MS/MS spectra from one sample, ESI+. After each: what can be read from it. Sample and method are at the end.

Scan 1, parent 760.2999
strong (>30%): 163.075 [C10H11O2+]
medium (5-30%): 164.079 131.049 [C9H7O+] 137.060 [C8H9O2+] 175.060 [C7H11O5+] 191.070 [C11H11O3+] 167.070 [C9H11O3+] 181.050 [C9H9O4+] 151.075 [C9H11O2+] 81.034 [C5H5O+] 115.039 [C5H7O3+] 203.070 [C12H11O3+] 97.029 [C5H5O2+] 245.081 [C14H13O4+]
Assignment: Tentative composition C34H50NO18+. This ion alone may not settle the call. Elutes at 5.1 min.

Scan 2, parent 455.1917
strong (>30%): 133.065 [C9H9O+] 191.143 [C13H19O+] 207.138 [C13H19O2+]
medium (5-30%): 189.127 [C13H17O+] 127.039 173.133 [C13H17+] 69.034 [C4H5O+]
weak (<5%): 107.086 [C8H11+] 85.029 [C4H5O2+] 163.111 [C11H15O+] 135.080 121.102 83.050 293.136
Assignment: Tentative composition C22H31O10+. Elutes at 5.0 min.

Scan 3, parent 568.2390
strong (>30%): 205.086 [C12H13O3+] 175.075 [C11H11O2+] 235.096 [C13H15O4+] 137.060 [C8H9O2+]
medium (5-30%): 265.107 [C14H17O5+] 371.149 [C21H23O6+] 217.086 [C13H13O3+] 167.070 [C9H11O3+] 187.075 [C12H11O2+] 353.138 173.060 [C11H9O2+] 247.096 [C14H15O4+] 341.137 321.112
Assignment: [M+NH4]+ of C27H34O12; a weak lead is Isoeucommin A, COc1cc(C2OCC3C(c4cc(OC)c(O)c(OC)c4)OCC23)ccc1OC1OC(CO)C(O)C(O)C1O or something close to it. Class: Lignan glycosides. Elutes at 4.7 min.
Ranked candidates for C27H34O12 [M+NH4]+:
  Isoeucommin A, COc1cc(C2OCC3C(c4cc(OC)c(O)c(OC)c4)OCC23)ccc1OC1OC(CO)C(O)C(O)C1O: 0.26
  Eucommin A, COc1cc(C2OCC3C(c4cc(OC)c(OC5OC(CO)C(O)C(O)C5O)c(OC)c4)OCC23)ccc1O: 0.11
  something else: 0.63

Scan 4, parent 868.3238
strong (>30%): 233.117 [C14H17O3+] 251.128 [C14H19O4+] 215.106 [C14H15O2+] 205.122 [C13H17O2+] 413.180 [C20H29O9+] 143.070 [C7H11O3+] 355.154 [C21H23O5+] 269.138 [C14H21O5+]
medium (5-30%): 373.165 [C21H25O6+] 125.060 [C7H9O2+] 187.111 [C13H15O+] 337.143 [C21H21O4+] 395.169 [C20H27O8+] 265.107 [C14H17O5+]
Assignment: Ion formula C40H54NO20+; adduct and structure open. A better scan would help confirm this. Elutes at 5.3 min.

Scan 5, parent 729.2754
strong (>30%): 163.075 [C10H11O2+] 137.060 [C8H9O2+]
medium (5-30%): 131.049 [C9H7O+] 191.070 [C11H11O3+] 151.039 [C8H7O3+] 113.060 [C6H9O2+] 151.075 [C9H11O2+] 205.086 [C12H13O3+]
weak (<5%): 175.076 [C11H11O2+] 265.107 81.034 167.070
Assignment: Tentative composition C37H45O15+. Elutes at 5.1 min.

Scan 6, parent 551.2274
strong (>30%): 137.060 [C8H9O2+] 163.075 [C10H11O2+]
medium (5-30%): 131.049 [C9H7O+] 113.060 [C6H9O2+] 191.071 [C11H11O3+] 151.075 [C9H11O2+] 151.039 [C8H7O3+] 205.086 [C12H13O3+] 81.034 [C5H5O+] 519.198 265.107 [C14H17O5+]
weak (<5%): 167.071 [C9H11O3+] 175.075 [C11H11O2+] 181.086 [C10H13O3+]
Assignment: Tentative composition C31H35O9+. Elutes at 5.1 min.

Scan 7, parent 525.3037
strong (>30%): 525.304 [precursor] 289.053 [C9H14NaO9+] 481.242 [C23H38NaO9+ (C3H8 lost)]
medium (5-30%): 277.177 [C15H26NaO3+] 287.037 [C9H12NaO9+] 261.182 [C15H26NaO2+] 105.034 [C7H5O+] 259.167 [C15H24NaO2+] 439.229 [C21H36NaO8+ (C5H10O lost)] 345.239 [C20H34NaO3+] 245.063 [C8H14NaO7+] 242.089
weak (<5%): 243.048 [C8H12NaO7+] 507.220
Assignment: Likely formula C26H46O9 ([M+Na]+, ion C26H46NaO9+). Elutes at 5.3 min.

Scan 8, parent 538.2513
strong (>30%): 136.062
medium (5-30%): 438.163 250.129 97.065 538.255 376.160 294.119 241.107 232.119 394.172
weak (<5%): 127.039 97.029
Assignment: Ion formula C23H40NO13+; adduct and structure open. A better scan would help confirm this. Elutes at 4.8 min.

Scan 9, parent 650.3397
strong (>30%): 136.062 [C5H6N5+]
medium (5-30%): 177.164 [C13H21+] 438.162 [C18H24N5O8+] 456.172 [C18H26N5O9+] 650.342 [precursor] 394.172 121.101 [C9H13+] 376.161 250.130 107.086 [C8H11+] 412.182 [C17H26N5O7+] 97.065 [C6H9O+] 135.117 [C10H15+] 95.086 [C7H11+]
Assignment: Tentative composition C31H48N5O10+. Elutes at 5.0 min.

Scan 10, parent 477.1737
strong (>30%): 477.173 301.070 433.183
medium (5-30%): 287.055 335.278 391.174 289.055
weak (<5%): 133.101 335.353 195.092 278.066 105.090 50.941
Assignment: Ion formula C22H30NaO10+; adduct and structure open. A better scan would help confirm this. Elutes at 5.1 min.

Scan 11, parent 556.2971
strong (>30%): 107.049 [C7H7O+] 323.185 341.196
medium (5-30%): 179.143 [C12H19O+] 305.174 [C18H25O4+] 161.133 [C12H17+] 197.153 [C12H21O2+] 127.039 287.164 [C18H23O3+] 163.075 [C10H11O2+] 95.086 [C7H11+] 151.075 [C9H11O2+] 85.029 [C4H5O2+] 133.050 [C5H9O4+]
Assignment: Likely formula C24H42O13 ([M+NH4]+, ion C24H46NO13+). Elutes at 4.7 min.

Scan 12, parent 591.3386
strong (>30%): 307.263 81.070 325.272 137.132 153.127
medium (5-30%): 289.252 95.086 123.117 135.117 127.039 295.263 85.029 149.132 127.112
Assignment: Fragments with one fitting formula: 149.132 C11H17+, 137.132 C10H17+, 135.117 C10H15+, 127.112 C8H15O+, 123.117 C9H15+, 95.086 C7H11+, 85.029 C4H5O2+, 81.070 C6H9+. Elutes at 5.4 min.

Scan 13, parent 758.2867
strong (>30%): 141.091 [C8H13O2+] 123.044 [C7H7O2+] 267.122 [C14H19O5+] 285.133 [C14H21O6+] 303.144 [C14H23O7+] 123.080 [C8H11O+]
medium (5-30%): 249.112 [C14H17O4+] 183.101 [C10H15O3+] 263.127 [C15H19O4+] 127.039 159.102 [C8H15O3+] 97.065 [C6H9O+] 95.086 [C7H11+] 245.118 [C15H17O3+]
Assignment: Tentative composition C34H48NO18+. Elutes at 4.9 min.

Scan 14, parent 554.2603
strong (>30%): 177.091 [C11H13O2+] 345.169 [C20H25O5+]
medium (5-30%): 221.117 [C13H17O3+] 301.143 [C18H21O4+] 327.159 [C20H23O4+] 151.075 [C9H11O2+] 165.091 [C10H13O2+]
weak (<5%): 189.091 [C12H13O2+] 175.075 [C11H11O2+] 357.169 [C21H25O5+]
Assignment: [M+NH4]+ of C27H36O11; a weak lead is COc1ccc(C2Oc3c(OC)cc(CCCO)cc3C2COC2OC(CO)C(O)C(O)C2O)cc1OC or something close to it. Elutes at 5.1 min.
Ranked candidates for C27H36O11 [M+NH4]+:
  COc1ccc(C2Oc3c(OC)cc(CCCO)cc3C2COC2OC(CO)C(O)C(O)C2O)cc1OC: 0.51
  something else: 0.49

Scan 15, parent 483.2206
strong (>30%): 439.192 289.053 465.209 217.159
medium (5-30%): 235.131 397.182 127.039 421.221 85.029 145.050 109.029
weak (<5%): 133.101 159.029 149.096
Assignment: Ion formula C24H35O10+; adduct and structure open. A better scan would help confirm this. Elutes at 5.0 min.

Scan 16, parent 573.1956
strong (>30%): 573.194 [precursor]
medium (5-30%): 123.044 [C7H7O2+] 89.060 [C4H9O2+] 411.141 [C21H24NaO7+] 124.048 135.065 [C5H11O4+]
weak (<5%): 410.133 [C21H23NaO7+•] 185.042 [C6H10NaO5+] 145.050 [C6H9O4+] 127.039 262.101 90.063 379.133 279.106 [C9H20NaO8+]
Assignment: Likely formula C27H34O12 ([M+Na]+, ion C27H34NaO12+). A better scan would help confirm this. Elutes at 4.7 min.

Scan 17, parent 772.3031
strong (>30%): 141.091 [C8H13O2+] 123.044 [C7H7O2+] 285.133 [C14H21O6+] 267.123 [C14H19O5+] 303.144 [C14H23O7+] 123.081 [C8H11O+]
medium (5-30%): 249.111 [C14H17O4+] 273.257 [C20H33+] 291.268 [C20H35O+] 127.039 183.101 [C10H15O3+] 95.086 [C7H11+] 97.065 [C6H9O+] 163.148 [C12H19+]
Assignment: Likely formula C35H46O18 ([M+NH4]+, ion C35H50NO18+). Class: Tannins. Elutes at 5.2 min.

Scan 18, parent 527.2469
strong (>30%): 527.246 [precursor] 289.053 [C9H14NaO9+] 287.037 [C9H12NaO9+]
medium (5-30%): 483.257 [C23H40NaO9+ (CO2 lost)] 279.193 [C15H28NaO3+] 243.047 [C8H12NaO7+] 245.063 [C8H14NaO7+] 261.182 [C15H26NaO2+] 263.198 [C15H28NaO2+]
weak (<5%): 441.249 123.044
Assignment: Likely formula C24H40O11 ([M+Na]+, ion C24H40NaO11+). Elutes at 5.1 min.

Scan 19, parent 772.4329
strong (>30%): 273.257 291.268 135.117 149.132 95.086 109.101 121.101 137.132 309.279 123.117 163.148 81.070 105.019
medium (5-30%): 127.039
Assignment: Fragments with one fitting formula: 163.148 C12H19+, 149.132 C11H17+, 137.132 C10H17+, 135.117 C10H15+, 123.117 C9H15+, 121.101 C9H13+, 109.101 C8H13+, 105.019 C3H5O4+, 95.086 C7H11+, 81.070 C6H9+. Elutes at 5.3 min.

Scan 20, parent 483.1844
strong (>30%): 483.183 [precursor] 439.193 [C20H32NaO9+ (CO2 lost)]
medium (5-30%): 397.183 [C18H30NaO8+ (C3H2O3 lost)] 235.130 [C12H20NaO3+]
weak (<5%): 379.174
Assignment: Likely formula C21H32O11 ([M+Na]+, ion C21H32NaO11+). Elutes at 5.3 min.

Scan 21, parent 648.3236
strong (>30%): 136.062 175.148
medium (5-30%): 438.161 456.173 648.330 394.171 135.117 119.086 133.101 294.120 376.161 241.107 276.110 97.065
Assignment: Fragments with one fitting formula: 135.117 C10H15+, 133.101 C10H13+, 119.086 C9H11+, 97.065 C6H9O+. Elutes at 5.0 min.

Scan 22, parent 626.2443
strong (>30%): 331.154 [C19H23O5+] 177.091 [C11H13O2+] 163.075 [C10H11O2+] 221.117 [C13H17O3+]
medium (5-30%): 287.128 [C17H19O4+] 313.143 [C19H21O4+] 137.060 [C8H9O2+] 343.154 [C20H23O5+] 151.075 [C9H11O2+] 127.039 428.337 189.091 [C12H13O2+] 85.029 [C4H5O2+] 311.128 [C19H19O4+]
Assignment: Likely formula C29H36O14 ([M+NH4]+, ion C29H40NO14+). Elutes at 5.0 min.
Ranked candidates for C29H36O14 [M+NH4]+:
  COc1cc(C2Oc3c(OC)cc(CCCO)cc3C2COC2OC(COC(=O)CC(=O)O)C(O)C(O)C2O)ccc1O (in silico): 0.19
  something else: 0.81

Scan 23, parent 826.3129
strong (>30%): 335.149 [C18H23O6+] 371.170 [C18H27O8+] 123.044 [C7H7O2+] 209.117 [C12H17O3+] 353.159 [C18H25O7+] 191.107 [C12H15O2+] 317.138 [C18H21O5+]
medium (5-30%): 269.139 [C14H21O5+] 207.102 [C12H15O3+] 167.107 [C10H15O2+] 127.039 493.207 [C25H33O10+] 109.029 [C6H5O2+] 189.091 [C12H13O2+]
Assignment: Likely formula C38H48O19 ([M+NH4]+, ion C38H52NO19+). Elutes at 4.9 min.

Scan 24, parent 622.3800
strong (>30%): 442.316 [C24H44NO6+] 460.327 [C24H46NO7+]
medium (5-30%): 424.305 [C24H42NO5+] 406.295 138.091 [C8H12NO+] 156.102 [C8H14NO2+] 622.383 [precursor]
weak (<5%): 60.045 [C2H6NO+] 174.113 310.238
Assignment: Likely formula C30H55NO12 ([M+H]+, ion C30H56NO12+). Elutes at 5.0 min.

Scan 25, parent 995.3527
strong (>30%): 995.352 [precursor]
medium (5-30%): 175.037 [C8H8NaO3+] 637.222 [C23H41O20+] 785.272
weak (<5%): 440.145 453.151 335.258 [C21H35O3+] 335.291 [C20H40NaO2+] 203.052 [C6H12NaO6+] 670.509 483.163 983.427 366.692 480.019
Assignment: Likely formula C48H60O21 ([M+Na]+, ion C48H60NaO21+). Class: Lignan glycosides. Elutes at 5.3 min.

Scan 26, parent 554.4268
strong (>30%): 293.284 [C20H37O+] 121.065 [C8H9O+] 311.295 149.132 [C11H17+] 275.272 [C20H35+]
medium (5-30%): 109.101 [C8H13+] 95.086 [C7H11+] 123.117 [C9H15+] 111.117 [C8H15+] 125.133 [C9H17+] 137.132 [C10H17+] 163.148 [C12H19+] 167.143 [C11H19O+] 249.257 [C18H33+]
Assignment: Likely formula C28H56O9 ([M+NH4]+, ion C28H60NO9+). Elutes at 5.4 min.

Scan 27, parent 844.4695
strong (>30%): 439.321 [C29H43O3+] 421.310 [C29H41O2+] 221.154 [C14H21O2+] 393.315 [C28H41O+]
medium (5-30%): 467.316 [C30H43O4+] 485.324 [C30H45O5+] 187.148 [C14H19+] 457.331 [C29H45O4+] 247.169 [C16H23O2+] 411.326 [C28H43O2+] 201.164 [C15H21+] 175.148 [C13H19+] 203.180 [C15H23+] 173.133 [C13H17+]
Assignment: [M+NH4]+ of C42H66O16; probably 3-Glu-28-Glu Medicagenic acid (NMR), CC1(C)CCC2(C(=O)OC3OC(CO)C(O)C(O)C3O)CCC3(C)C(=CCC4C5(C)CC(O)C(OC6OC(CO)C(O)C(O)C6O)C(C)(C(=O)O)C5CCC43C)C2C1 or a near isomer. Elutes at 4.7 min.

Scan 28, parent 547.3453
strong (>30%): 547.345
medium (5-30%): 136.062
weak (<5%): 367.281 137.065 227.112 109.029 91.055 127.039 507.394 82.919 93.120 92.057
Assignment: Tentative composition C26H52NaO10+. This ion alone may not settle the call. Elutes at 4.7 min.

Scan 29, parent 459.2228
strong (>30%): 211.169 [C13H23O2+] 193.159 [C13H21O+] 135.117 [C10H15+] 175.148 [C13H19+] 109.101 [C8H13+]
medium (5-30%): 119.086 [C9H11+] 133.101 [C10H13+] 95.086 [C7H11+] 137.096 [C9H13O+]
weak (<5%): 121.101 [C9H13+] 127.039 151.148 [C11H19+] 123.081 [C8H11O+] 85.029
Assignment: [M+H]+ of C22H34O10; a weak lead is CC1=CC(=O)CC(C)(C)C1CCC(C)OC1OC(COC(=O)CC(=O)O)C(O)C(O)C1O or something close to it. Class: Fatty Acyls. Elutes at 5.2 min.
Ranked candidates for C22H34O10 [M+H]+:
  CC1=CC(=O)CC(C)(C)C1CCC(C)OC1OC(COC(=O)CC(=O)O)C(O)C(O)C1O: 0.70
  something else: 0.30

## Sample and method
Species: Origanum
Mass spectrometer: Orbitrap Fusion
Setting: botanical garden, adult live plants
Material: leaf
Dataset: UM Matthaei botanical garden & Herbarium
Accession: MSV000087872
